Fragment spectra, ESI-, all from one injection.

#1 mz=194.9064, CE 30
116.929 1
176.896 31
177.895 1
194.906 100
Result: Likely inorganic or metal-containing ion. Estimated probability 0.80. It comes off at 214 s.

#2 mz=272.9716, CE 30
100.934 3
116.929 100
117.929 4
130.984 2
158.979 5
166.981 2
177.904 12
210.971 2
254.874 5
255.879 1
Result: Likely inorganic or metal-containing ion. Estimated probability 0.80. The spectrum may be mixed. It comes off at 215 s.

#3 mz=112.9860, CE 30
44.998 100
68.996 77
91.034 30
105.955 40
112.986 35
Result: C2F3O2-; most likely C2HF3O2 as [M-H]-. No structure assigned. Some main peaks are unassigned, so the spectrum may be mixed. It comes off at 215 s.

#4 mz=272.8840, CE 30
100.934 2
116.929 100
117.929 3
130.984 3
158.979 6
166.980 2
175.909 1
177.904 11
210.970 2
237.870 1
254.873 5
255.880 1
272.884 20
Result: Likely inorganic or metal-containing ion. Estimated probability 0.80. It comes off at 215 s.

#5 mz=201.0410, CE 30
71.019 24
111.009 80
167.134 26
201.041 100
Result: C8H9O6-; most likely C8H10O6 as [M-H]-. No structure assigned. Estimated probability 0.73. It comes off at 216 s.
Annotated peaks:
- 201.041: C8H9O6- precursor
- 111.009: C5H3O3- loss of C3H6O3
Structure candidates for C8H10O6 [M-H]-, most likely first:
- (2,2-dihydroxy-2-prop-2-enoyloxyethyl) prop-2-enoate, C=CC(=O)OCC(O)(O)OC(=O)C=C (0.28)
- 3-[2-(2-oxo-1,3-dioxol-4-yl)ethoxy]propanoic acid, O=C(O)CCOCCc1coc(=O)o1 (0.09)
- 4-(1-carboxyethoxy)-2-methylidene-4-oxobutanoic acid, C=C(CC(=O)OC(C)C(=O)O)C(=O)O (0.08)
- something else (0.55)

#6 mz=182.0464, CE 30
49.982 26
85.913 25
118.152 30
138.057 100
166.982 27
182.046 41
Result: C8H8NO4-; most likely C8H9NO4 as [M-H]-. No structure assigned. It comes off at 216 s.

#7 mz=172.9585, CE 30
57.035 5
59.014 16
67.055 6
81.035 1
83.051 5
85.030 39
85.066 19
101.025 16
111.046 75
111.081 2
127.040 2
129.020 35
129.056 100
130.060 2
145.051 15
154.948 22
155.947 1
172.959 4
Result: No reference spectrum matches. No confident formula. The spectrum may be mixed. It comes off at 217 s.

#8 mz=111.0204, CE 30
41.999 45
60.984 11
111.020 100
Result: C4H3N2O2-; most likely C4H4N2O2 as [M-H]-. No structure assigned. This scan alone may not settle the call. Estimated probability 0.92. It comes off at 217 s.
Annotated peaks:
- 111.020: C4H3N2O2- precursor
- 41.999: CNO- loss of C3H3NO
Structure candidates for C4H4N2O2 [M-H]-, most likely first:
- Uracil, O=c1cc[nH]c(=O)[nH]1 (0.41)
- 5-methylimidazole-2,4-dione, CC1=NC(=O)NC1=O (0.04)
- 2-methylideneimidazolidine-4,5-dione, C=C1NC(=O)C(=O)N1 (0.03)
- something else (0.52)

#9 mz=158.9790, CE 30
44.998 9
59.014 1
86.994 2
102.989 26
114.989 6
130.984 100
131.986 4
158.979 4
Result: Probably not a sample metabolite as such: magnesium adduct ion, MgC3H3O6-. Estimated probability 0.86. It comes off at 217 s.

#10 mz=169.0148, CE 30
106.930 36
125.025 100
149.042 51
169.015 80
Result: C7H5O5-; most likely C7H6O5 as [M-H]-. No structure assigned. Estimated probability 0.86. It comes off at 217 s.
Annotated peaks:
- 169.015: C7H5O5- precursor
- 125.025: C6H5O3- loss of CO2
Structure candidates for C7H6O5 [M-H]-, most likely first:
- Gallic acid, O=C(O)c1cc(O)c(O)c(O)c1 (0.37)
- Phloroglucinol carboxylic acid, O=C(O)c1c(O)cc(O)cc1O (0.13)
- 5-hydroxy-2-methyl-4-oxopyran-3-carboxylic acid, Cc1occ(O)c(=O)c1C(=O)O (0.04)
- something else (0.46)

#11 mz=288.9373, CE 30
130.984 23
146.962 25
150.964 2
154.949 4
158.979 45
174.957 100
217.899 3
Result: Likely inorganic or metal-containing ion. Estimated probability 0.80. It comes off at 218 s.

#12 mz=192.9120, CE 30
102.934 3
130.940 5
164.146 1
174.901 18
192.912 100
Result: Likely inorganic or metal-containing ion. Estimated probability 0.80. It comes off at 218 s.

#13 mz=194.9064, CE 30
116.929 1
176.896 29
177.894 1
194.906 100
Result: Likely inorganic or metal-containing ion. Estimated probability 0.80. It comes off at 218 s.

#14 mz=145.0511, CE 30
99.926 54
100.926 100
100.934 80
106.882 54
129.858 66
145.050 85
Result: The ion is C6H9O4-. Some main peaks are unassigned, so the spectrum may be mixed. The spectrum may be mixed. It comes off at 218 s.

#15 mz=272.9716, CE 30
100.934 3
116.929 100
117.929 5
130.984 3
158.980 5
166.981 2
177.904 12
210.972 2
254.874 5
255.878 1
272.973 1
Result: Likely inorganic or metal-containing ion. Estimated probability 0.80. The spectrum may be mixed. It comes off at 219 s.

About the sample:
Sample origin: Chryseobacterium timonianum
Instrument: Thermo Orbitrap Exploris 120
Sample metadata: method: negative ion mode; material: sterilized milk culture; strain: isolate C5; treatment: psychrophilic isolate inoculated, 6.5 C for 10 days; group: psychrophile; chromatography: Reversed phase; ACQUITY UPLC HSS T3 (150 x 2.1mm,1.8um)
Dataset: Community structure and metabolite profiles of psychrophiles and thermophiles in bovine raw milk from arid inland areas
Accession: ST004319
